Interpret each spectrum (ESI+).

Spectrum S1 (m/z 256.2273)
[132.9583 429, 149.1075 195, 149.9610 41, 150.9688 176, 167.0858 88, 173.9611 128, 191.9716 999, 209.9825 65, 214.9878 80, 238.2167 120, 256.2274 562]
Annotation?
Precursor loses H2O to 238.2167. Retention 7.0 min.

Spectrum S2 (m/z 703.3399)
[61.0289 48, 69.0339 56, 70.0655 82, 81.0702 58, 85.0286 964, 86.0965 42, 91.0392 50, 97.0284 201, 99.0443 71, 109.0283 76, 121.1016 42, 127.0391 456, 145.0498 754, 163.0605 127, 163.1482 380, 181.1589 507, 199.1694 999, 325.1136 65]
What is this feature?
Best ion formula, uncertain: C30H55O18+. This ion alone may not settle the call. Estimated probability 0.72. Retention 7.1 min.
Assigned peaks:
- 61.0289: C2H5O2+
- 69.0339: C4H5O+
- 81.0702: C6H9+
- 85.0286: C4H5O2+
- 91.0392: C3H7O3+
- 97.0284: C5H5O2+
- 99.0443: C5H7O2+
- 109.0283: C6H5O2+
- 121.1016: C9H13+
- 127.0391: C6H7O3+
- 145.0498: C6H9O4+
- 163.0605: C6H11O5+
- 163.1482: C12H19+
- 181.1589: C12H21O+
- 199.1694: C12H23O2+
- 325.1136: C12H21O10+

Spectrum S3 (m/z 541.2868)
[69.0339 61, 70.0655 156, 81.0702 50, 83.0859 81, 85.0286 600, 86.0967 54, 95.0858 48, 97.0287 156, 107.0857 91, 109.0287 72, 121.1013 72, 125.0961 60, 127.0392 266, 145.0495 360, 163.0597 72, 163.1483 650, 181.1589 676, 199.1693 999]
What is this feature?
Fragments with one fitting formula: 163.1483 C12H19+, 127.0392 C6H7O3+, 125.0961 C8H13O+, 121.1013 C9H13+, 109.0287 C6H5O2+, 107.0857 C8H11+, 97.0287 C5H5O2+, 86.0967 C5H12N+, 85.0286 C4H5O2+, 83.0859 C6H11+, 70.0655 C4H8N+, 69.0339 C4H5O+. Possible markers: 70.0655 (proline immonium). Retention 7.1 min.

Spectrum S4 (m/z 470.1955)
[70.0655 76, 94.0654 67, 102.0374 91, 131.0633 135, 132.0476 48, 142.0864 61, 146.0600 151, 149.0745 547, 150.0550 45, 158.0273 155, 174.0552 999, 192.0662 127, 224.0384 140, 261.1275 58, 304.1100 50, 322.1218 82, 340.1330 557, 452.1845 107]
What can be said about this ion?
Precursor loses H2O to 452.1845. Formula candidates: C21H32N3O7S+ 0.61. The first would be C21H31N3O7S as [M+H]+. Assuming C21H32N3O7S+: fragment formulas: 452.1845 C21H30N3O6S+, 340.1330 C15H22N3O4S+, 322.1218 C15H20N3O3S+, 224.0384 C10H10NO3S+, 192.0662 C10H10NO3+, 174.0552 C10H8NO2+, 158.0273 C6H8NO2S+, 150.0550 C8H8NO2+, 149.0745 C5H13N2OS+, 146.0600 C9H8NO+, 142.0864 C7H12NO2+, 132.0476 C5H10NOS+, 131.0633 C5H11N2S+, 102.0374 C4H8NS+, 94.0654 C6H8N+, 70.0655 C4H8N+. Retention 7.2 min.

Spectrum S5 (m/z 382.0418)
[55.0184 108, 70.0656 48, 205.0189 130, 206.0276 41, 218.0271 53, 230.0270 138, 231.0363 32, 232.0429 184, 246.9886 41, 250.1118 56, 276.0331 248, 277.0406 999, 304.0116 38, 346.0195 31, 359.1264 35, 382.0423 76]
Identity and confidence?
Fragments with one fitting formula: 55.0184 C3H3O+. Formula candidates: C16H16NO6S2+ 0.47. Retention 7.2 min.

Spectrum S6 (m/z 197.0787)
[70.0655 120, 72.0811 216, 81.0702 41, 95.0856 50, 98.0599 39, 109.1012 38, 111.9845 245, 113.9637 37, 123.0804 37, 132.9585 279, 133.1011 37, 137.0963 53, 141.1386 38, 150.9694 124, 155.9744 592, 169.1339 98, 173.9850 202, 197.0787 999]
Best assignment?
Fragments with one fitting formula: 95.0856 C7H11+, 81.0702 C6H9+. Retention 7.4 min.

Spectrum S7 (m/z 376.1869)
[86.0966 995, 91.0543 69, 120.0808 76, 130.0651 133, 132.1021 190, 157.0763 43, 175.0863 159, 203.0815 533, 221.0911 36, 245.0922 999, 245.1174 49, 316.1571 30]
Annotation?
Tentatively CC(C)CC(NC(=O)CC1NC(=O)C(Cc2ccccc2)NC1=O)C(=O)O or a related isomer (C19H25N3O5, [M+H]+). Likely class: Carboxylic acids and derivatives. Estimated probability 0.51. Retention 7.4 min.
Chance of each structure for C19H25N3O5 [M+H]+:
- 0.24 CC(C)CC(NC(=O)CC1NC(=O)C(Cc2ccccc2)NC1=O)C(=O)O
- 0.14 CCC(C)C(NC(=O)CC1NC(=O)C(Cc2ccccc2)NC1=O)C(=O)O
- 0.62 none of these
Assigned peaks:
- 86.0966: C5H12N+
- 91.0543: C7H7+
- 120.0808: C8H10N+
- 130.0651: C9H8N+
- 132.1021: C6H14NO2+
- 157.0763: C10H9N2+
- 175.0863: C10H11N2O+
- 203.0815: C11H11N2O2+
- 245.0922: C13H13N2O3+
- 245.1174: C15H17O3+

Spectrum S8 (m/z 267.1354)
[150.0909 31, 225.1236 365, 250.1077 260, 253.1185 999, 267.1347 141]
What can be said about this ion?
Best ion formula, uncertain: C13H19N2O4+. Estimated probability 0.50. Retention 7.5 min.
Assigned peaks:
- 225.1236: C11H17N2O3+ loss of C2H2O
- 250.1077: C13H16NO4+ loss of NH3
- 253.1185: C12H17N2O4+ loss of CH2
- 267.1347: precursor

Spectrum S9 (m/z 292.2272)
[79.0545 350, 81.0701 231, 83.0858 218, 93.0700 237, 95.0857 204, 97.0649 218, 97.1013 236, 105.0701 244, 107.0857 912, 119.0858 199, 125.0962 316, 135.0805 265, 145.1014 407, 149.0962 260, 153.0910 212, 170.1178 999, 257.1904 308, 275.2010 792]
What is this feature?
A weak lead: FA 18:4;O amide, C18H29NO2, [M+H]+. Estimated probability 0.52. Retention 7.7 min.
Assigned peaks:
- 79.0545: C6H7+
- 81.0701: C6H9+
- 83.0858: C6H11+
- 93.0700: C7H9+
- 95.0857: C7H11+
- 97.0649: C6H9O+
- 97.1013: C7H13+
- 105.0701: C8H9+
- 107.0857: C8H11+
- 119.0858: C9H11+
- 125.0962: C8H13O+
- 135.0805: C9H11O+
- 145.1014: C11H13+
- 149.0962: C10H13O+
- 153.0910: C9H13O2+
- 170.1178: C9H16NO2+
- 257.1904: C18H25O+ loss of H2O + NH3
- 275.2010: C18H27O2+ loss of NH3

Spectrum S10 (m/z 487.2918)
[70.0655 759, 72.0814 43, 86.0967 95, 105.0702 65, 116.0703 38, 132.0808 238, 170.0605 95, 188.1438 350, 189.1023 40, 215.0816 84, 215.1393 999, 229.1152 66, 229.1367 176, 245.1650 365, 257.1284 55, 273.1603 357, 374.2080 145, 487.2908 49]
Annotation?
C26H39N4O5+; most likely C26H38N4O5 as [M+H]+. No structure assigned. Estimated probability 0.76. Retention 7.7 min.
Assigned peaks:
- 70.0655: C4H8N+
- 72.0814: C4H10N+
- 86.0967: C5H12N+
- 105.0702: C8H9+
- 132.0808: C9H10N+
- 170.0605: C11H8NO+
- 188.1438: C13H18N+
- 189.1023: C11H13N2O+
- 215.0816: C12H11N2O2+
- 215.1393: C10H19N2O3+
- 245.1650: C15H21N2O+
- 257.1284: C15H17N2O2+
- 273.1603: C16H21N2O2+
- 374.2080: C20H28N3O4+
- 487.2908: precursor

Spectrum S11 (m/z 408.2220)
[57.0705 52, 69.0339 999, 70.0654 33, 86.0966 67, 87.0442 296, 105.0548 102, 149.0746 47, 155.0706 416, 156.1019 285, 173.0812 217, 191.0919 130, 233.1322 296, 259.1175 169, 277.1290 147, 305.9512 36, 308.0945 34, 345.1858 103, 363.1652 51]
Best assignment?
Fragments with one fitting formula: 155.0706 C8H11O3+, 105.0548 C4H9O3+, 87.0442 C4H7O2+, 86.0966 C5H12N+, 69.0339 C4H5O+, 57.0705 C4H9+. Formula candidates: C18H34NO9+ 0.16. Retention 7.7 min.

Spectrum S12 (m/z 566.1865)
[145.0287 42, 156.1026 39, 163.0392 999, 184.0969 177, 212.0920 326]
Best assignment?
Formula candidates: C26H32NO13+ 0.75. The first would be C26H28O13 as [M+NH4]+. Assuming C26H32NO13+: fragments: 212.0920 C10H14NO4+, 184.0969 C9H14NO3+, 163.0392 C9H7O3+, 145.0287 C9H5O2+. Retention 7.8 min.

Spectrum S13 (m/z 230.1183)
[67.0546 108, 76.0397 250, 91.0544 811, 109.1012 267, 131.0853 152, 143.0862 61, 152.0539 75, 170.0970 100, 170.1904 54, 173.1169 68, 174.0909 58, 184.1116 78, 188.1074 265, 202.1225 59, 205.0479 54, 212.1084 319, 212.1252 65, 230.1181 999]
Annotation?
Best ion formula, uncertain: C14H16NO2+. Estimated probability 0.70. Retention 8.2 min.
Assigned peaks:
- 67.0546: C5H7+
- 76.0397: C2H6NO2+
- 91.0544: C7H7+
- 109.1012: C8H13+
- 131.0853: C10H11+ loss of C4H5NO2
- 143.0862: C11H11+ loss of C3H5NO2
- 170.0970: C12H12N+ loss of C2H4O2
- 174.0909: C11H12NO+ loss of C3H4O
- 184.1116: C13H14N+ loss of CH2O2
- 188.1074: C12H14NO+ loss of C2H2O
- 202.1225: C13H16NO+ loss of CO
- 230.1181: precursor

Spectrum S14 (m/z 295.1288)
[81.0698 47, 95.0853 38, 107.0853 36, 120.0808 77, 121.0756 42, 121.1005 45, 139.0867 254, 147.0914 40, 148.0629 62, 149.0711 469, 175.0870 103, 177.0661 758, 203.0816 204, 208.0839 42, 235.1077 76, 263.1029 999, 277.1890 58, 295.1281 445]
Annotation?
Precursor loses CH4O to 263.1029, C6H10O4 to 149.0711. Formula candidates: C14H19N2O5+ 0.64. The first would be C14H18N2O5 as [M+H]+. Assuming C14H19N2O5+: fragment formulas: 263.1029 C13H15N2O4+, 235.1077 C12H15N2O3+, 203.0816 C11H11N2O2+, 177.0661 C9H9N2O2+, 175.0870 C10H11N2O+, 149.0711 C8H9N2O+, 147.0914 C9H11N2+, 139.0867 C7H11N2O+, 121.1005 C9H13+, 121.0756 C7H9N2+, 120.0808 C8H10N+, 81.0698 C6H9+. Retention 8.2 min.

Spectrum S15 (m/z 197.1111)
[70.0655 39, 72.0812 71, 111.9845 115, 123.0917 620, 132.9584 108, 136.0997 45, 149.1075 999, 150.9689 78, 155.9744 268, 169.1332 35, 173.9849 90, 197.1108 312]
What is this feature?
Best ion formula, uncertain: C10H17N2S+. Estimated probability 0.55. Retention 8.3 min.
Assigned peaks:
- 72.0812: C4H10N+
- 123.0917: C7H11N2+ loss of C3H6S
- 149.1075: C9H13N2+ loss of CH4S
- 197.1108: precursor

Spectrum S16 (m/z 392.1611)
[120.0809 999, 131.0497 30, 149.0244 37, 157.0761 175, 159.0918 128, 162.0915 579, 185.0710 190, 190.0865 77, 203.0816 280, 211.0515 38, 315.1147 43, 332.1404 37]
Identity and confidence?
Formula candidates: C22H22N3O4+ 0.76. The first would be C22H21N3O4 as [M+H]+. Assuming C22H22N3O4+: main product ions: 203.0816 C11H11N2O2+, 190.0865 C11H12NO2+, 185.0710 C11H9N2O+, 162.0915 C10H12NO+, 159.0918 C10H11N2+, 157.0761 C10H9N2+, 120.0809 C8H10N+. Retention 8.5 min.

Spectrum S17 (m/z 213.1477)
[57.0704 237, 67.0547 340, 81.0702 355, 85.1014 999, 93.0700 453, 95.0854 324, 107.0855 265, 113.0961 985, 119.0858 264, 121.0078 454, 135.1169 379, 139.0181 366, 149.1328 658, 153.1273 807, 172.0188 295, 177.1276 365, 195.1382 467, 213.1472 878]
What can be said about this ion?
Precursor loses H2O to 195.1382, 2 H2O to 177.1276, C2H4O2 to 153.1273, CH2O2 + H2O to 149.1328. Fragments with one fitting formula: 149.1328 C11H17+, 135.1169 C10H15+, 113.0961 C7H13O+, 107.0855 C8H11+, 95.0854 C7H11+, 93.0700 C7H9+, 85.1014 C6H13+, 81.0702 C6H9+, 67.0547 C5H7+, 57.0704 C4H9+. Retention 8.7 min.

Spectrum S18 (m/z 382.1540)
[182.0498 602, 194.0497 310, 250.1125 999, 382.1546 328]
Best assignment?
Likely CSc1nc(NCC=C(C)C)c2ncn(C3OC(CO)C(O)C3O)c2n1 (C16H23N5O4S, [M+H]+). Likely class: Purine nucleosides. Estimated probability 0.78. Retention 8.9 min.
Chance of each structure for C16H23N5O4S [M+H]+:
- 0.78 CSc1nc(NCC=C(C)C)c2ncn(C3OC(CO)C(O)C3O)c2n1
- 0.22 none of these
Assigned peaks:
- 182.0498: C6H8N5S+
- 194.0497: C7H8N5S+
- 250.1125: C11H16N5S+ from *n1cnc2c(NCC=C(C)C)nc(SC)nc21
- 382.1546: precursor

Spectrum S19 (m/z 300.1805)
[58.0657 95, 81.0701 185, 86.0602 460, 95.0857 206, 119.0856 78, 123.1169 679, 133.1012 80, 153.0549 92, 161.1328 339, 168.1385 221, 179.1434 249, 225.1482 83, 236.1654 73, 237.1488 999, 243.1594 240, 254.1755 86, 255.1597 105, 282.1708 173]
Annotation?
The ion is C15H26NO5+. This scan alone may not settle the call. Estimated probability 0.91. Retention 8.9 min.
Assigned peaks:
- 58.0657: C3H8N+
- 81.0701: C6H9+
- 86.0602: C4H8NO+
- 95.0857: C7H11+
- 119.0856: C9H11+
- 123.1169: C9H15+
- 133.1012: C10H13+
- 153.0549: C8H9O3+
- 161.1328: C12H17+
- 168.1385: C10H18NO+
- 179.1434: C12H19O+
- 225.1482: C13H21O3+ loss of C2H5NO2
- 236.1654: C14H22NO2+ loss of CH2O2 + H2O
- 237.1488: C14H21O3+ loss of CH5NO2
- 243.1594: C13H23O4+ loss of C2H3NO
- 254.1755: C14H24NO3+ loss of CH2O2
- 255.1597: C14H23O4+ loss of CH3NO
- 282.1708: C15H24NO4+ loss of H2O

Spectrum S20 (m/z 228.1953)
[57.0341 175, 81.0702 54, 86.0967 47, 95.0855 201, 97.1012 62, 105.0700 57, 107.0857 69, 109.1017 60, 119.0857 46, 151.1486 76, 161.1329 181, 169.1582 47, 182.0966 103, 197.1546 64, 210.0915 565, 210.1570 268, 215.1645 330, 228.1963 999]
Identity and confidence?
Best ion formula, uncertain: C13H26NO2+. This scan alone may not settle the call. Retention 8.9 min.

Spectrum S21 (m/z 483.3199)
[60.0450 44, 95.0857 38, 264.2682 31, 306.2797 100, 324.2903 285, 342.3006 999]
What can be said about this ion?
Probably PE-Cer 20:0;O3, C22H47N2O7P, as [M+H]+. Estimated probability 0.75. Retention 9.0 min.
Assigned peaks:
- 60.0450: C2H6NO+
- 306.2797: C20H36NO+
- 324.2903: C20H38NO2+
- 342.3006: C20H40NO3+

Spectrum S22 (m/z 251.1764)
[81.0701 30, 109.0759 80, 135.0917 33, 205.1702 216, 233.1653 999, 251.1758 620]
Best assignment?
C14H23N2O2+; most likely C14H22N2O2 as [M+H]+. No structure assigned. Estimated probability 0.89. Retention 9.2 min.
Assigned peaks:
- 109.0759: C6H9N2+
- 205.1702: C13H21N2+ loss of CH2O2
- 233.1653: C14H21N2O+ loss of H2O
- 251.1758: precursor

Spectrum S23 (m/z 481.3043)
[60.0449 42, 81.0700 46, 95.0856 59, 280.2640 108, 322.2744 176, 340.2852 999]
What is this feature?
Precursor loses C2H8NO4P to 340.2852. Fragments with one fitting formula: 95.0856 C7H11+. Retention 9.2 min.

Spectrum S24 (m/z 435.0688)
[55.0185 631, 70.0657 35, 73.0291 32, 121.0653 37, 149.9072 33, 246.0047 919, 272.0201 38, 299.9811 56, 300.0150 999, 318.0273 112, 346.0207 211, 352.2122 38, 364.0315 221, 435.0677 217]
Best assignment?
Fragments with one fitting formula: 55.0185 C3H3O+. Formula candidates: C19H19N2O6S2+ 0.27; C10H21N4O11P2+ 0.11. Retention 9.3 min.

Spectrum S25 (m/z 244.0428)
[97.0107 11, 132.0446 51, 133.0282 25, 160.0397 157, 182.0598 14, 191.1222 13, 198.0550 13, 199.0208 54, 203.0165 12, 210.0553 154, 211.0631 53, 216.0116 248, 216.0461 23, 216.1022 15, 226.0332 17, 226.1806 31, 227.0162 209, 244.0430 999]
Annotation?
C13H10NO2S+; most likely C13H9NO2S as [M+H]+. No structure assigned. Estimated probability 0.85. Retention 9.5 min.
Chance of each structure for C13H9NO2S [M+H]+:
- 0.18 3-ethylbenzo[f][1,2]benzothiazole-4,9-dione, CCc1nsc2c1C(=O)c1ccccc1C2=O
- 0.05 N=C1CCSC2=C1C(=O)c1ccccc1C2=O (in silico)
- 0.77 none of these
Assigned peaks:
- 97.0107: C5H5S+
- 132.0446: C8H6NO+
- 133.0282: C8H5O2+
- 160.0397: C9H6NO2+ loss of C4H4S
- 182.0598: C12H8NO+ loss of CH2OS
- 198.0550: C12H8NO2+ loss of CH2S
- 199.0208: C12H7OS+ loss of CH3NO
- 203.0165: C11H7O2S+ loss of C2H3N
- 210.0553: C13H8NO2+ loss of H2S
- 211.0631: C13H9NO2+•
- 216.0116: C11H6NO2S+ loss of C2H4
- 226.0332: C13H8NOS+ loss of H2O
- 227.0162: C13H7O2S+ loss of NH3
- 244.0430: precursor

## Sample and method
Species: Bacteroides thetaiotaomicron
Mass spectrometer: Q Exactive
Sample: treatment: Fries extract; strain: VPI-5482; extract: C18 SPE, methanol-water (1:1); medium: PSB; time: 72 h; method: C18 reverse phase, positive mode, Q Exactive
Study: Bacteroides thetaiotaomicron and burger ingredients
